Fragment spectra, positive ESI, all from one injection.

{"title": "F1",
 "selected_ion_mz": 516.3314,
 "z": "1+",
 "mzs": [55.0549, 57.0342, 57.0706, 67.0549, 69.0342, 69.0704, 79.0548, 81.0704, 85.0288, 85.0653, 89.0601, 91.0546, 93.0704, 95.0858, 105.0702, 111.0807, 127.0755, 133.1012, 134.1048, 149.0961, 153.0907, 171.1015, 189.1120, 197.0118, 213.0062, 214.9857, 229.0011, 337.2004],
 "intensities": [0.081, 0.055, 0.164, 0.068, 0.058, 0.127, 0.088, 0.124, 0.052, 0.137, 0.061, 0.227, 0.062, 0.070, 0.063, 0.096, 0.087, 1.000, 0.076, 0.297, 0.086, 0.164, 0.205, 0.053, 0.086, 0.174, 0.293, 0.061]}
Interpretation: Likely formula C30H42O6 ([M+NH4]+, ion C30H46NO6+). RT 3.1 min.
Peaks: 337.2004: C19H29O5+; 189.1120: C9H17O4+; 171.1015: C9H15O3+; 153.0907: C9H13O2+; 149.0961: C10H13O+; 133.1012: C10H13+; 127.0755: C7H11O2+; 111.0807: C7H11O+; 105.0702: C8H9+; 95.0858: C7H11+; 93.0704: C7H9+; 91.0546: C7H7+; 85.0653: C5H9O+; 85.0288: C4H5O2+; 81.0704: C6H9+; 79.0548: C6H7+; 69.0704: C5H9+; 69.0342: C4H5O+; 67.0549: C5H7+; 57.0706: C4H9+; 57.0342: C3H5O+; 55.0549: C4H7+

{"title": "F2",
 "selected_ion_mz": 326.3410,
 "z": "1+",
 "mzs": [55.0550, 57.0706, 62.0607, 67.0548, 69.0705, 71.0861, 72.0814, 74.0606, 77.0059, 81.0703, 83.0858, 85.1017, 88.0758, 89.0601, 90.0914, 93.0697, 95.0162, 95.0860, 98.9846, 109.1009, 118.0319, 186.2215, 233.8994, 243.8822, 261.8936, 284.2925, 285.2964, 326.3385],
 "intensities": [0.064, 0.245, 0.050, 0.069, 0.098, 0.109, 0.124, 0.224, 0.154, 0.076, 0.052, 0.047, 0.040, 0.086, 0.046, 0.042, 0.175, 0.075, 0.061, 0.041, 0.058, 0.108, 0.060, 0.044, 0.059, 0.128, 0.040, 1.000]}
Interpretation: By mass alone: 109.1009 C8H13+, 95.0860 C7H11+, 93.0697 C7H9+, 90.0914 C4H12NO+, 89.0601 C4H9O2+, 88.0758 C4H10NO+, 85.1017 C6H13+, 83.0858 C6H11+, 81.0703 C6H9+, 74.0606 C3H8NO+, 72.0814 C4H10N+, 71.0861 C5H11+, 69.0705 C5H9+, 67.0548 C5H7+, 62.0607 C2H8NO+, 57.0706 C4H9+. Possible markers: 89.0601 (polyethylene glycol unit). RT 3.1 min.

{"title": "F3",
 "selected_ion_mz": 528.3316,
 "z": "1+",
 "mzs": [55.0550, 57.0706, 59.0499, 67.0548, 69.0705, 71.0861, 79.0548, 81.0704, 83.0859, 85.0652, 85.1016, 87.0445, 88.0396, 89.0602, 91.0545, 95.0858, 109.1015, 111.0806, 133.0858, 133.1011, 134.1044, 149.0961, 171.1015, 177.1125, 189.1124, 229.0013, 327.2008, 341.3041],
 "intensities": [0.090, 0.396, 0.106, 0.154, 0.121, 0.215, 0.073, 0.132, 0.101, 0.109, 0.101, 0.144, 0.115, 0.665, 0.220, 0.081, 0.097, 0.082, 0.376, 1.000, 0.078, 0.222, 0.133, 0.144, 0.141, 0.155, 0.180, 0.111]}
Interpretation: By mass alone: 171.1015 C9H15O3+, 149.0961 C10H13O+, 133.1011 C10H13+, 133.0858 C6H13O3+, 111.0806 C7H11O+, 109.1015 C8H13+, 95.0858 C7H11+, 91.0545 C7H7+, 89.0602 C4H9O2+, 88.0396 C3H6NO2+, 87.0445 C4H7O2+, 85.1016 C6H13+, 85.0652 C5H9O+, 83.0859 C6H11+, 81.0704 C6H9+, 79.0548 C6H7+, 71.0861 C5H11+, 69.0705 C5H9+, 67.0548 C5H7+. Possible markers: 133.0858 (polyethylene glycol unit), 91.0545 (benzyl or tropylium), 89.0602 (polyethylene glycol unit). RT 3.1 min.

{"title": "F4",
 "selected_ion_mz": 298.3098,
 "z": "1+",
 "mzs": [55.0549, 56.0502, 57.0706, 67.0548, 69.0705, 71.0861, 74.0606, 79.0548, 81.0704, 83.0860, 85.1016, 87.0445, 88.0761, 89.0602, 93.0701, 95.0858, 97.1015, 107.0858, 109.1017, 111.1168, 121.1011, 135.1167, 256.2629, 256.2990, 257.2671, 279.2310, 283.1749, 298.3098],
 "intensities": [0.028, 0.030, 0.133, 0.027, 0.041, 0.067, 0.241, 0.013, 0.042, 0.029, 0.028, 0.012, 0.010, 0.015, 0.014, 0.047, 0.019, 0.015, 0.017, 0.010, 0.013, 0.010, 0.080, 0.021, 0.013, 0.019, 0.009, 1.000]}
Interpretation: Likely formula C19H39NO ([M+H]+, ion C19H40NO+). RT 3.1 min.
Ranked candidates for C19H39NO [M+H]+: N-hexadecyl-N-methylacetamide, CCCCCCCCCCCCCCCCN(C)C(C)=O 10%; other 90%
Peaks: 298.3098: C19H40NO+ (precursor); 256.2629: C16H34NO+; 135.1167: C10H15+; 121.1011: C9H13+; 111.1168: C8H15+; 109.1017: C8H13+; 107.0858: C8H11+; 97.1015: C7H13+; 95.0858: C7H11+; 93.0701: C7H9+; 88.0761: C4H10NO+; 85.1016: C6H13+; 83.0860: C6H11+; 81.0704: C6H9+; 79.0548: C6H7+; 74.0606: C3H8NO+; 71.0861: C5H11+; 69.0705: C5H9+; 67.0548: C5H7+; 57.0706: C4H9+; 56.0502: C3H6N+; 55.0549: C4H7+

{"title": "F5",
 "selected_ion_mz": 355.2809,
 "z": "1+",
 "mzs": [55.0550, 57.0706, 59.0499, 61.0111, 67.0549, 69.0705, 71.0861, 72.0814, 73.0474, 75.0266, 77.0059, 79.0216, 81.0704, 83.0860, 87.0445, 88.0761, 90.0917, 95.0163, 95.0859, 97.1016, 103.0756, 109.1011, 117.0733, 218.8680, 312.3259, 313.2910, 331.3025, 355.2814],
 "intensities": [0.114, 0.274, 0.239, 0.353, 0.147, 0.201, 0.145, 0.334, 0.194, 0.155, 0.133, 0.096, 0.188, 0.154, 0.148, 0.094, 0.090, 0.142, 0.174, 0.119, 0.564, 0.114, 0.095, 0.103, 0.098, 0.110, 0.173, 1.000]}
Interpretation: By mass alone: 109.1011 C8H13+, 103.0756 C5H11O2+, 97.1016 C7H13+, 95.0859 C7H11+, 90.0917 C4H12NO+, 88.0761 C4H10NO+, 87.0445 C4H7O2+, 83.0860 C6H11+, 81.0704 C6H9+, 72.0814 C4H10N+, 71.0861 C5H11+, 69.0705 C5H9+, 67.0549 C5H7+, 59.0499 C3H7O+, 57.0706 C4H9+, 55.0550 C4H7+. RT 3.2 min.

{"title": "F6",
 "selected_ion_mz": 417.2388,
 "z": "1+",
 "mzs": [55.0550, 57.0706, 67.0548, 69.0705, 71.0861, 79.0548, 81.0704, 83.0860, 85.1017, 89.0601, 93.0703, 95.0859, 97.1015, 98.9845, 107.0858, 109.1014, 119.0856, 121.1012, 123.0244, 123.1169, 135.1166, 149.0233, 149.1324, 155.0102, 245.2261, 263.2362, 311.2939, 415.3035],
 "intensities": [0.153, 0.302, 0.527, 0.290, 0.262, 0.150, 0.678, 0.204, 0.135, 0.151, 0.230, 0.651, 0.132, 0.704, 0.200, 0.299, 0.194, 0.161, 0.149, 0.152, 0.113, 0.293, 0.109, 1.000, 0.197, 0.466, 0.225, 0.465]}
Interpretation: Ion formula probably C21H38O6P+. RT 3.2 min.
Ranked candidates for C21H37O6P [M+H]+: CPA(18:2(9Z,12Z)/0:0), CCCCCC=CCC=CCCCCCCCC(=O)OCC1COP(=O)(O)O1 43%; other 57%
Peaks: 263.2362: C18H31O+; 245.2261: C18H29+; 155.0102: C3H8O5P+; 149.1324: C11H17+; 149.0233: C8H5O3+; 135.1166: C10H15+; 123.1169: C9H15+; 121.1012: C9H13+; 119.0856: C9H11+; 109.1014: C8H13+; 107.0858: C8H11+; 98.9845: H4O4P+; 97.1015: C7H13+; 95.0859: C7H11+; 93.0703: C7H9+; 85.1017: C6H13+; 83.0860: C6H11+; 81.0704: C6H9+; 79.0548: C6H7+; 71.0861: C5H11+; 69.0705: C5H9+; 67.0548: C5H7+; 57.0706: C4H9+; 55.0550: C4H7+

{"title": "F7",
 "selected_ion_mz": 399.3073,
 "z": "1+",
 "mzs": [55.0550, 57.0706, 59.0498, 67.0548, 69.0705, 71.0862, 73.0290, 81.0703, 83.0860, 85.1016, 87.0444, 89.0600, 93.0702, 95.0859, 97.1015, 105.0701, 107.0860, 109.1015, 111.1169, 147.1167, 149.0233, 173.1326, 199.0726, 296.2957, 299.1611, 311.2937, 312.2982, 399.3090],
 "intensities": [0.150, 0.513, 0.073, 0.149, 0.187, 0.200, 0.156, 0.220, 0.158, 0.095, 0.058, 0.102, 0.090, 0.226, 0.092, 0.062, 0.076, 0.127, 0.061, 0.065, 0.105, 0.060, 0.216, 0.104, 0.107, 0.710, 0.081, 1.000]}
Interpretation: Likely formula C21H44O5 ([M+Na]+, ion C21H44NaO5+). Class: Organooxygen compounds. Another ion of the same compound would help confirm this. RT 3.2 min.
Peaks: 399.3090: C21H44NaO5+ (precursor); 311.2937: C20H39O2+; 173.1326: C13H17+; 147.1167: C11H15+; 111.1169: C8H15+; 109.1015: C8H13+; 107.0860: C8H11+; 105.0701: C8H9+; 97.1015: C7H13+; 95.0859: C7H11+; 93.0702: C7H9+; 87.0444: C4H7O2+; 85.1016: C6H13+; 83.0860: C6H11+; 81.0703: C6H9+; 73.0290: C3H5O2+; 71.0862: C5H11+; 69.0705: C5H9+; 67.0548: C5H7+; 59.0498: C3H7O+; 57.0706: C4H9+; 55.0550: C4H7+

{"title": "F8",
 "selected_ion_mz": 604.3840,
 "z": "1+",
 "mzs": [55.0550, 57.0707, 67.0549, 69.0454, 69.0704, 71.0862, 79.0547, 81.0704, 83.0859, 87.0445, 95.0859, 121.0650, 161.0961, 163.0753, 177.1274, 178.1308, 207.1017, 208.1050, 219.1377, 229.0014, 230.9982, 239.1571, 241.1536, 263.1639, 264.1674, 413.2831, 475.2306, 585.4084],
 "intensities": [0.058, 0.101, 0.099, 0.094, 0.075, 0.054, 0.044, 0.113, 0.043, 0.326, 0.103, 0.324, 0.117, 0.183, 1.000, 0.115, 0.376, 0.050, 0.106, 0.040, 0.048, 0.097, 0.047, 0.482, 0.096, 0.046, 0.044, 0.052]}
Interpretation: [M+NH4]+ of C34H50O8; probably Cc1cc(CCC(=O)OCCOCCOCCOC(=O)CCc2cc(C)c(O)c(C(C)(C)C)c2)cc(C(C)(C)C)c1O or a near isomer. Class: Benzene and substituted derivatives. RT 3.2 min.
Ranked candidates for C34H50O8 [M+NH4]+: Cc1cc(CCC(=O)OCCOCCOCCOC(=O)CCc2cc(C)c(O)c(C(C)(C)C)c2)cc(C(C)(C)C)c1O 41%; other 59%
Peaks: 263.1639: C16H23O3+; 219.1377: C14H19O2+; 207.1017: C12H15O3+; 177.1274: C12H17O+; 163.0753: C10H11O2+; 161.0961: C11H13O+; 121.0650: C8H9O+; 95.0859: C7H11+; 87.0445: C4H7O2+; 83.0859: C6H11+; 81.0704: C6H9+; 79.0547: C6H7+; 71.0862: C5H11+; 69.0704: C5H9+; 67.0549: C5H7+; 57.0707: C4H9+; 55.0550: C4H7+

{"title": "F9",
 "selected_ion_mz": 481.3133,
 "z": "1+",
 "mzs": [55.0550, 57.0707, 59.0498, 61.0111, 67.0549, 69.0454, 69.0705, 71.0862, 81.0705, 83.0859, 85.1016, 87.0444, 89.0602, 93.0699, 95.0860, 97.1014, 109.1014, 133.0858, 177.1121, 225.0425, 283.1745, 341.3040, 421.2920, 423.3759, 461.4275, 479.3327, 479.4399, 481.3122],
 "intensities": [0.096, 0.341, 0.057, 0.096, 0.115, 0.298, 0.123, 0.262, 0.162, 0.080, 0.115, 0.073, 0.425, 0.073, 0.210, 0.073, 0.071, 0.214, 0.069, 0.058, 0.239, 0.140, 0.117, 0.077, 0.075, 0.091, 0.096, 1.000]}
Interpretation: Losses from the precursor: C2H4O2 to 421.2920. By mass alone: 133.0858 C6H13O3+, 109.1014 C8H13+, 97.1014 C7H13+, 95.0860 C7H11+, 93.0699 C7H9+, 89.0602 C4H9O2+, 87.0444 C4H7O2+, 85.1016 C6H13+, 83.0859 C6H11+, 81.0705 C6H9+, 71.0862 C5H11+, 69.0705 C5H9+, 69.0454 C3H5N2+, 67.0549 C5H7+, 59.0498 C3H7O+. Possible markers: 133.0858 (polyethylene glycol unit), 89.0602 (polyethylene glycol unit). RT 3.2 min.

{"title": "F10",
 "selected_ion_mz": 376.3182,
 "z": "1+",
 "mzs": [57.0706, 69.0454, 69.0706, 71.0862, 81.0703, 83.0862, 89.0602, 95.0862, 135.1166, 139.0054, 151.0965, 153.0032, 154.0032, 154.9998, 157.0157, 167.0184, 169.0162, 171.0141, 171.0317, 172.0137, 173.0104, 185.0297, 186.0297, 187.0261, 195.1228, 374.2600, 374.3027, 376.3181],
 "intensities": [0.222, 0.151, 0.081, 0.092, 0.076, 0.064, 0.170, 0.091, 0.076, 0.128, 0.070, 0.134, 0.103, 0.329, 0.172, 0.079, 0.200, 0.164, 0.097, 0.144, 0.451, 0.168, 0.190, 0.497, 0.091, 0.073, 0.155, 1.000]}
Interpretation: By mass alone: 135.1166 C10H15+, 95.0862 C7H11+, 89.0602 C4H9O2+, 83.0862 C6H11+, 81.0703 C6H9+, 71.0862 C5H11+, 69.0706 C5H9+, 69.0454 C3H5N2+. Possible markers: 89.0602 (polyethylene glycol unit). RT 3.2 min.

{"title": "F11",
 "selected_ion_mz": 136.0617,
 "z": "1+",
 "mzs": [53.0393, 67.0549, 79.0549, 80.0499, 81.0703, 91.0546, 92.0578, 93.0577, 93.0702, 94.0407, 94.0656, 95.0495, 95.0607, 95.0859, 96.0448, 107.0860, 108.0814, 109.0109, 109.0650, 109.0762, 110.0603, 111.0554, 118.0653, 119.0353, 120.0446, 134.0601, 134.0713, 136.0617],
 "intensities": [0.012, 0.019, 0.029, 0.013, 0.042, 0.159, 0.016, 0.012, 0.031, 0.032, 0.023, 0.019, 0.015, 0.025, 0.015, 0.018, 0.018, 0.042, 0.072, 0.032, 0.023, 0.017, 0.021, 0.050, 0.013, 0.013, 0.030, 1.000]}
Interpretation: Ion formula probably C5H6N5+. RT 3.3 min.

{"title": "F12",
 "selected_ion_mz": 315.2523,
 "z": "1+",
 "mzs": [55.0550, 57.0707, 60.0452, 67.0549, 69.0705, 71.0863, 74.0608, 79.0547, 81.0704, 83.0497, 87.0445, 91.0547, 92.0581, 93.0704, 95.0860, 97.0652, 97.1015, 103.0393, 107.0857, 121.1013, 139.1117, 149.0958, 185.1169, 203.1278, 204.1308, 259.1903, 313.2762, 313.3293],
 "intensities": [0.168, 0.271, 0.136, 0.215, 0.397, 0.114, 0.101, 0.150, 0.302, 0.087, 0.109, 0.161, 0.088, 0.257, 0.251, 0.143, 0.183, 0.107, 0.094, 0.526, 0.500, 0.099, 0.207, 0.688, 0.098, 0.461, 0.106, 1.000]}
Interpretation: Ion formula C18H35O4+; adduct and structure open. RT 3.3 min.
Peaks: 259.1903: C14H27O4+; 203.1278: C10H19O4+; 185.1169: C10H17O3+; 149.0958: C10H13O+; 139.1117: C9H15O+; 121.1013: C9H13+; 107.0857: C8H11+; 103.0393: C4H7O3+; 97.1015: C7H13+; 97.0652: C6H9O+; 95.0860: C7H11+; 93.0704: C7H9+; 91.0547: C7H7+; 87.0445: C4H7O2+; 83.0497: C5H7O+; 81.0704: C6H9+; 79.0547: C6H7+; 71.0863: C5H11+; 69.0705: C5H9+; 67.0549: C5H7+; 57.0707: C4H9+; 55.0550: C4H7+

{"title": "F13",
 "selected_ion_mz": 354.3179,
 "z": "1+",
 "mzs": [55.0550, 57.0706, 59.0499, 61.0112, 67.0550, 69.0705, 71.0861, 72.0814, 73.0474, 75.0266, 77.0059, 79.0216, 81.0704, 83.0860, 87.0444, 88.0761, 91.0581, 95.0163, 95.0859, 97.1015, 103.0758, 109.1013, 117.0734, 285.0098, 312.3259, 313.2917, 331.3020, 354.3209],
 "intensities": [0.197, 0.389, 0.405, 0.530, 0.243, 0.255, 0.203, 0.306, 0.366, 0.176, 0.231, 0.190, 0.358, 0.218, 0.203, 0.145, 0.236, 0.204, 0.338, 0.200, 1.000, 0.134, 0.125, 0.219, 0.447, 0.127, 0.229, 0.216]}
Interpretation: By mass alone: 109.1013 C8H13+, 103.0758 C5H11O2+, 97.1015 C7H13+, 95.0859 C7H11+, 88.0761 C4H10NO+, 87.0444 C4H7O2+, 83.0860 C6H11+, 81.0704 C6H9+, 72.0814 C4H10N+, 71.0861 C5H11+, 69.0705 C5H9+, 67.0550 C5H7+. RT 3.3 min.

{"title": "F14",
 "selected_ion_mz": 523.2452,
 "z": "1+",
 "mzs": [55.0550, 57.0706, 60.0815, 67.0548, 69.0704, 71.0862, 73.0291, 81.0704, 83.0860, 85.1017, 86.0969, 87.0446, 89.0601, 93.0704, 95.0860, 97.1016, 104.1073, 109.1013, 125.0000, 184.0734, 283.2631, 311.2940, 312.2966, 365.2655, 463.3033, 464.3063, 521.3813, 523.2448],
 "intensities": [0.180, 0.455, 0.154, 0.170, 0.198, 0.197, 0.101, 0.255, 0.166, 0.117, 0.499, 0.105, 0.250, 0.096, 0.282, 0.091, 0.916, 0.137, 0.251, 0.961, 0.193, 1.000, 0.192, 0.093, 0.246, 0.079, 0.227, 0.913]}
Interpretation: By mass alone: 109.1013 C8H13+, 104.1073 C5H14NO+, 97.1016 C7H13+, 95.0860 C7H11+, 93.0704 C7H9+, 89.0601 C4H9O2+, 87.0446 C4H7O2+, 86.0969 C5H12N+, 85.1017 C6H13+, 83.0860 C6H11+, 81.0704 C6H9+, 73.0291 C3H5O2+, 71.0862 C5H11+, 69.0704 C5H9+, 67.0548 C5H7+, 55.0550 C4H7+. Possible markers: 104.1073 (choline), 89.0601 (polyethylene glycol unit). RT 3.3 min.

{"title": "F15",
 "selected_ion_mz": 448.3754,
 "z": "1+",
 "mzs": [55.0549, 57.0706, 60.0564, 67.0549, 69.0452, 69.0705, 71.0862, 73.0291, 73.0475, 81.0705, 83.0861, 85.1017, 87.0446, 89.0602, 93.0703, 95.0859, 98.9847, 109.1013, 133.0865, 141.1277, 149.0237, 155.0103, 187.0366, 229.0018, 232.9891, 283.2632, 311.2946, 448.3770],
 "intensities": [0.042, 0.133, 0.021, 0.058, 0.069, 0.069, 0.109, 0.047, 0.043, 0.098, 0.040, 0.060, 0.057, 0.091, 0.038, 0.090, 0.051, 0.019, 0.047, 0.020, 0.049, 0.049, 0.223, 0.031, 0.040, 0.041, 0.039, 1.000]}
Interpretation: Likely formula C26H51NO3 ([M+Na]+, ion C26H51NNaO3+). Another ion of the same compound would help confirm this. RT 3.3 min.
Peaks: 448.3770: C26H51NNaO3+ (precursor); 311.2946: C20H39O2+; 283.2632: C18H35O2+; 141.1277: C9H17O+; 109.1013: C8H13+; 95.0859: C7H11+; 93.0703: C7H9+; 87.0446: C4H7O2+; 85.1017: C6H13+; 83.0861: C6H11+; 81.0705: C6H9+; 73.0291: C3H5O2+; 71.0862: C5H11+; 69.0705: C5H9+; 67.0549: C5H7+; 57.0706: C4H9+; 55.0549: C4H7+

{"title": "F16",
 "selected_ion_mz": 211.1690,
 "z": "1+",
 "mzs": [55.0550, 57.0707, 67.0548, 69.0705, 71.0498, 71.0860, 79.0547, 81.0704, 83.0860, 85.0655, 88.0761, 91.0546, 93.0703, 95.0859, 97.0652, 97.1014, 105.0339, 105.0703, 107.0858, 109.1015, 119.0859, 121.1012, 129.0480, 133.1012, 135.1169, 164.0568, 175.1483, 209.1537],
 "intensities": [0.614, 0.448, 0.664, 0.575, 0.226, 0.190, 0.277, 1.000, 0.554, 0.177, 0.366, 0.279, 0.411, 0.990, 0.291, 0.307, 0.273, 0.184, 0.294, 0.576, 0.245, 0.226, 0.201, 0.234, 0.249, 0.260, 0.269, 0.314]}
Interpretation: Losses from the precursor: 2 H2O to 175.1483. By mass alone: 135.1169 C10H15+, 121.1012 C9H13+, 109.1015 C8H13+, 107.0858 C8H11+, 97.1014 C7H13+, 97.0652 C6H9O+, 95.0859 C7H11+, 93.0703 C7H9+, 85.0655 C5H9O+, 83.0860 C6H11+, 81.0704 C6H9+, 79.0547 C6H7+, 71.0860 C5H11+, 71.0498 C4H7O+, 69.0705 C5H9+, 67.0548 C5H7+. RT 3.4 min.

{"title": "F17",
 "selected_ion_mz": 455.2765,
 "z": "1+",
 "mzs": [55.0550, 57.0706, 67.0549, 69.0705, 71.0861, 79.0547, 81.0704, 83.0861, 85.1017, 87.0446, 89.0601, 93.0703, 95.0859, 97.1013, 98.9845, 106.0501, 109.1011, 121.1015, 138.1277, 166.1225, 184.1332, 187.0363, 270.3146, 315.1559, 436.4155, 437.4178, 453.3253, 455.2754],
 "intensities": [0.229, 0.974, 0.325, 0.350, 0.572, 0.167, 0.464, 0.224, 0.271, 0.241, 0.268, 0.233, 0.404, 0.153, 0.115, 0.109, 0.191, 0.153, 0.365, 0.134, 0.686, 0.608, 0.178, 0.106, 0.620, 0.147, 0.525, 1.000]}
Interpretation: By mass alone: 138.1277 C9H16N+, 121.1015 C9H13+, 109.1011 C8H13+, 106.0501 C3H8NO3+, 97.1013 C7H13+, 95.0859 C7H11+, 93.0703 C7H9+, 89.0601 C4H9O2+, 87.0446 C4H7O2+, 85.1017 C6H13+, 83.0861 C6H11+, 81.0704 C6H9+, 79.0547 C6H7+, 71.0861 C5H11+, 69.0705 C5H9+, 67.0549 C5H7+, 57.0706 C4H9+. Possible markers: 89.0601 (polyethylene glycol unit). RT 3.4 min.

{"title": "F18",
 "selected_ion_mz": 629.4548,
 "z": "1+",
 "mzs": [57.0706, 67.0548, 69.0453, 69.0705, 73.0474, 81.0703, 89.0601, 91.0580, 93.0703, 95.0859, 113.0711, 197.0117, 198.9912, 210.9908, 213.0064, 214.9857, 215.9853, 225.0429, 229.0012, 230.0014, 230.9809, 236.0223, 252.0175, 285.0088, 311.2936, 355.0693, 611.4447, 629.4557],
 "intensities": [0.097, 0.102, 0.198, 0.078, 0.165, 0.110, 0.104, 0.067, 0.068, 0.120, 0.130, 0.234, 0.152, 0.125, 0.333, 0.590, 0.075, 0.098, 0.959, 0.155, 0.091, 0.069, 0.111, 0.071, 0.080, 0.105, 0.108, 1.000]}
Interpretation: Losses from the precursor: H2O to 611.4447. By mass alone: 113.0711 C5H9N2O+, 95.0859 C7H11+, 93.0703 C7H9+, 89.0601 C4H9O2+, 81.0703 C6H9+, 69.0705 C5H9+, 69.0453 C3H5N2+, 67.0548 C5H7+. RT 3.4 min.

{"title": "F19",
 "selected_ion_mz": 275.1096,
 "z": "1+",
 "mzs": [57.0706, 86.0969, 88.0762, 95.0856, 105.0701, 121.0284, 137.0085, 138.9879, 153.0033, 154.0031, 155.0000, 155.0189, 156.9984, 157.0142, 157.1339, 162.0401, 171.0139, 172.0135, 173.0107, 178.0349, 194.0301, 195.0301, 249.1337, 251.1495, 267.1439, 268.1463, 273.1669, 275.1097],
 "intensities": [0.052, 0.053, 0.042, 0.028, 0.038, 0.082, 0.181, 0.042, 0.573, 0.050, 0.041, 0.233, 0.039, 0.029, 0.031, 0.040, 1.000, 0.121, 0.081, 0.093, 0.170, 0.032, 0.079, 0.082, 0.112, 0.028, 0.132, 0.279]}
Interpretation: By mass alone: 57.0706 C4H9+. RT 3.4 min.

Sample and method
Mass spectrometer: Q Exactive
Method: C8 column, positive mode, Q Exactive
Run type: blank
Data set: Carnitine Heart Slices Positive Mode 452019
